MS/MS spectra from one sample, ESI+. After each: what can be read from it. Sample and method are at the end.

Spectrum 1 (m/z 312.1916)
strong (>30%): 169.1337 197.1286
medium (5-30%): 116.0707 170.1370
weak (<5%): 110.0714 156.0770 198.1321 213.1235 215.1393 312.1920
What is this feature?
Tentatively Pro-Val-Pro, CC(C)C(NC(=O)C1CCCN1)C(=O)N1CCCC1C(=O)O or a related isomer (C15H25N3O4, [M+H]+). Class: Carboxylic acids and derivatives. Estimated probability 0.52. Eluted at 0.8 min.
Peak assignments: 312.1920 precursor; 215.1393 C10H19N2O3+ (C5H7NO lost); 197.1286 C10H17N2O2+; 169.1337 C9H17N2O+; 116.0707 C5H10NO2+
Possible structures for C15H25N3O4 [M+H]+ (probability): Pro-Val-Pro, CC(C)C(NC(=O)C1CCCN1)C(=O)N1CCCC1C(=O)O 42%; Val-pro-pro, CC(C)C(N)C(=O)N1CCCC1C(=O)N1CCCC1C(=O)O 11%; not listed 47%

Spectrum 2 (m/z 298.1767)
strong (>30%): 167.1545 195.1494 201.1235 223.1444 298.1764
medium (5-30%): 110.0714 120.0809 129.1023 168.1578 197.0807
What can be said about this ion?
Tentative composition C14H24N3O4+. Estimated probability 0.52. Eluted at 0.9 min.
Peak assignments: 298.1764 precursor; 223.1444 C12H19N2O2+ (C2H5NO2 lost); 201.1235 C9H17N2O3+ (C5H7NO lost); 197.0807 C10H13O4+; 195.1494 C11H19N2O+; 167.1545 C10H19N2+; 110.0714 C5H8N3+

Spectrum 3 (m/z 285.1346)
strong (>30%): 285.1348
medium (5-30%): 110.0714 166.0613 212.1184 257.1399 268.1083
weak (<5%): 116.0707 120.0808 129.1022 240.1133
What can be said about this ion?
Tentatively CYCLO(-HIS-PHE), O=C1NC(Cc2cnc[nH]2)C(=O)NC1Cc1ccccc1 or a related isomer (C15H16N4O2, [M+H]+). Class: Carboxylic acids and derivatives. Estimated probability 0.65. Eluted at 0.9 min.
Peak assignments: 285.1348 precursor; 268.1083 C15H14N3O2+ (NH3 lost); 257.1399 C14H17N4O+ (CO lost); 240.1133 C14H14N3O+ (CH3NO lost); 212.1184 C13H14N3+ (C2H3NO2 lost); 166.0613 C7H8N3O2+; 116.0707 C5H10NO2+; 110.0714 C5H8N3+
Possible structures (probability): CYCLO(-HIS-PHE), O=C1NC(Cc2cnc[nH]2)C(=O)NC1Cc1ccccc1 as [M+H]+ 65%; Phe-his, NC(Cc1ccccc1)C(=O)NC(Cc1cnc[nH]1)C(=O)O as [M+H-H2O]+ 7%; not listed 28%

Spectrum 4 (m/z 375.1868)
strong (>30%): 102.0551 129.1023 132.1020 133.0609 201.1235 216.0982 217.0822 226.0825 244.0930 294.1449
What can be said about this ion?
Tentatively Glu-Asn-Ile, CCC(C)C(NC(=O)C(CC(N)=O)NC(=O)C(N)CCC(=O)O)C(=O)O or a related isomer (C15H26N4O7, [M+H]+). Estimated probability 0.50. Eluted at 0.9 min.
Peak assignments: 294.1449 C14H20N3O4+ (CH7NO3 lost); 244.0930 C9H14N3O5+; 226.0825 C9H12N3O4+; 217.0822 C8H13N2O5+; 216.0982 C8H14N3O4+; 201.1235 C9H17N2O3+; 133.0609 C4H9N2O3+; 132.1020 C6H14NO2+; 102.0551 C4H8NO2+

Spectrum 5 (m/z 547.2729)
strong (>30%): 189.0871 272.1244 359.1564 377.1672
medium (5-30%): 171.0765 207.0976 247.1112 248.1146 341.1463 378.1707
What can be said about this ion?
C22H39N6O10+; most likely C22H38N6O10 as [M+H]+. No structure assigned. Estimated probability 0.86. Eluted at 0.9 min.
Peak assignments: 377.1672 C14H25N4O8+; 359.1564 C14H23N4O7+; 341.1463 C14H21N4O6+; 272.1244 C11H18N3O5+; 248.1146 C11H14N5O2+; 247.1112 C18H15O+; 207.0976 C7H15N2O5+; 189.0871 C7H13N2O4+; 171.0765 C7H11N2O3+

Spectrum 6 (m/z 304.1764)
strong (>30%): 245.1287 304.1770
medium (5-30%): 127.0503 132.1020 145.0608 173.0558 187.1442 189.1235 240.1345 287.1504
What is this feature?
Tentatively N=C(N)NCCCC1NC(=O)C(Cc2ccccc2)NC1=O or a related isomer (C15H21N5O2, [M+H]+). Class: Carboxylic acids and derivatives. Estimated probability 0.61. Eluted at 1.0 min.
Peak assignments: 304.1770 precursor; 287.1504 C15H19N4O2+ (NH3 lost); 245.1287 C14H17N2O2+ (CH5N3 lost); 187.1442 C9H19N2O2+; 132.1020 C6H14NO2+; 127.0503 C5H7N2O2+
Possible structures for C15H21N5O2 [M+H]+ (probability): N=C(N)NCCCC1NC(=O)C(Cc2ccccc2)NC1=O 61%; not listed 39%

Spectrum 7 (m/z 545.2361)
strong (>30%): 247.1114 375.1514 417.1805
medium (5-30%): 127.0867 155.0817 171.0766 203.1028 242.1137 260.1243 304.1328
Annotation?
C22H37N6O8S+; most likely C22H36N6O8S as [M+H]+. No structure assigned. Estimated probability 0.82. Eluted at 1.0 min.
Peak assignments: 417.1805 C17H29N4O6S+; 375.1514 C14H23N4O8+; 260.1243 C10H18N3O5+; 242.1137 C10H16N3O4+; 203.1028 C8H15N2O4+; 171.0766 C7H11N2O3+; 155.0817 C7H11N2O2+; 127.0867 C6H11N2O+

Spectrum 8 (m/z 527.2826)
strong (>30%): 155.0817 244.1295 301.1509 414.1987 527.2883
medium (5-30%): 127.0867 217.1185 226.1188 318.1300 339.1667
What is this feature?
Candidate ion formulas, none certain: C23H39N6O8+, score 0.55. Top candidate: [M+H]+ of C23H38N6O8. If C23H39N6O8+: assigned ions: 414.1987 C17H28N5O7+, 339.1667 C15H23N4O5+, 318.1300 C12H20N3O7+, 301.1509 C12H21N4O5+, 244.1295 C10H18N3O4+, 226.1188 C10H16N3O3+, 217.1185 C9H17N2O4+, 155.0817 C7H11N2O2+, 127.0867 C6H11N2O+. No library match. Eluted at 1.0 min.

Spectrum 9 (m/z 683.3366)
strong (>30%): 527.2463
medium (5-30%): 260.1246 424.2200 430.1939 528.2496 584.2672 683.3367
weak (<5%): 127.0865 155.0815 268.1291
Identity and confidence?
Tentative composition C29H47N8O11+. Estimated probability 0.59. Eluted at 1.0 min.
Peak assignments: 683.3367 precursor; 584.2672 C24H38N7O10+ (C5H9NO lost); 527.2463 C22H35N6O9+; 430.1939 C17H28N5O8+; 424.2200 C19H30N5O6+; 268.1291 C12H18N3O4+; 260.1246 C10H18N3O5+

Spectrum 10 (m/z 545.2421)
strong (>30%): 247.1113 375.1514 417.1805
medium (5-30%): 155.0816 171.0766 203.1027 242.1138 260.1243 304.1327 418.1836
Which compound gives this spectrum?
C22H37N6O8S+; most likely C22H36N6O8S as [M+H]+. No structure assigned. Estimated probability 0.82. Eluted at 1.0 min.
Peak assignments: 417.1805 C17H29N4O6S+; 375.1514 C14H23N4O8+; 260.1243 C10H18N3O5+; 242.1138 C10H16N3O4+; 203.1027 C8H15N2O4+; 171.0766 C7H11N2O3+; 155.0816 C7H11N2O2+

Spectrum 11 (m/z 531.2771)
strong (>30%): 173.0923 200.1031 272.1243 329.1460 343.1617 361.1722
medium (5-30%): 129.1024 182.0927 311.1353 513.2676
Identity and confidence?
C22H39N6O9+; most likely C22H38N6O9 as [M+H]+. No structure assigned. This scan alone may not settle the call. Estimated probability 0.84. Eluted at 1.0 min.
Peak assignments: 513.2676 C22H37N6O8+ (H2O lost); 361.1722 C14H25N4O7+; 343.1617 C14H23N4O6+; 329.1460 C13H21N4O6+; 311.1353 C13H19N4O5+; 272.1243 C11H18N3O5+; 200.1031 C8H14N3O3+; 182.0927 C8H12N3O2+; 173.0923 C7H13N2O3+

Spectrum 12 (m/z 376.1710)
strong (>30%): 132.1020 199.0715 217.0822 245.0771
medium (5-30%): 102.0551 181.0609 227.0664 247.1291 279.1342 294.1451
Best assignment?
Tentatively Asp-Glu-Ile, CCC(C)C(NC(=O)C(CCC(=O)O)NC(=O)C(N)CC(=O)O)C(=O)O or a related isomer (C15H25N3O8, [M+H]+). Estimated probability 0.51. Eluted at 1.1 min.
Peak assignments: 294.1451 C14H20N3O4+ (CH6O4 lost); 279.1342 C14H19N2O4+ (CH7NO4 lost); 247.1291 C10H19N2O5+; 245.0771 C9H13N2O6+; 227.0664 C9H11N2O5+; 217.0822 C8H13N2O5+; 199.0715 C8H11N2O4+; 181.0609 C8H9N2O3+; 132.1020 C6H14NO2+; 102.0551 C4H8NO2+

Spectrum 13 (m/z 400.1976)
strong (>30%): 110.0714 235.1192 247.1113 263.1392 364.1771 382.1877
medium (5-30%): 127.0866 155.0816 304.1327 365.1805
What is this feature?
Tentatively NC(Cc1cnc[nH]1)C(=O)N1CCCC1C(=O)NC(Cc1ccccc1)C(=O)O or a related isomer (C20H25N5O4, [M+H]+). Class: Polypeptides. Estimated probability 0.62. Eluted at 1.1 min.
Peak assignments: 382.1877 C20H24N5O3+ (H2O lost); 364.1771 C20H22N5O2+ (2 H2O lost); 304.1327 C18H16N4O+•; 263.1392 C14H19N2O3+; 235.1192 C11H15N4O2+; 155.0816 C7H11N2O2+; 127.0866 C6H11N2O+; 110.0714 C5H8N3+
Possible structures for C20H25N5O4 [M+H]+ (probability): NC(Cc1cnc[nH]1)C(=O)N1CCCC1C(=O)NC(Cc1ccccc1)C(=O)O 62%; not listed 38%

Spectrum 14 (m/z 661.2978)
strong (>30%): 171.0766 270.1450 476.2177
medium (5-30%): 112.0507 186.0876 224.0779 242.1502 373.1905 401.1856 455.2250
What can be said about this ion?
Fragments with one fitting formula: 171.0766 C7H11N2O3+, 112.0507 C4H6N3O+. Candidate ion formulas, none certain: C34H41N6O8+, score 0.09. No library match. Eluted at 1.1 min.

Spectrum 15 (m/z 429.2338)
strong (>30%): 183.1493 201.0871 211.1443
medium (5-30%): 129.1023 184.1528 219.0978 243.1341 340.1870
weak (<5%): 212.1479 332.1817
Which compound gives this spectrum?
C19H33N4O7+; most likely C19H32N4O7 as [M+H]+. No structure assigned. Estimated probability 0.72. Eluted at 1.1 min.
Peak assignments: 340.1870 C16H26N3O5+ (C3H7NO2 lost); 332.1817 C14H26N3O6+ (C5H7NO lost); 243.1341 C11H19N2O4+; 219.0978 C8H15N2O5+; 211.1443 C11H19N2O2+; 201.0871 C8H13N2O4+; 183.1493 C10H19N2O+

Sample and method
Organism or sample type: Pseudomonas sp. OV508
MS platform: Q Exactive
Medium: R2A
Strain: Pseudomonas sp. OV508
Method: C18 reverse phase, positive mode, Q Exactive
Material: culture supernatant
Extract: methanol-water (1:1)
Project: Populus trees 153 microbial isolates
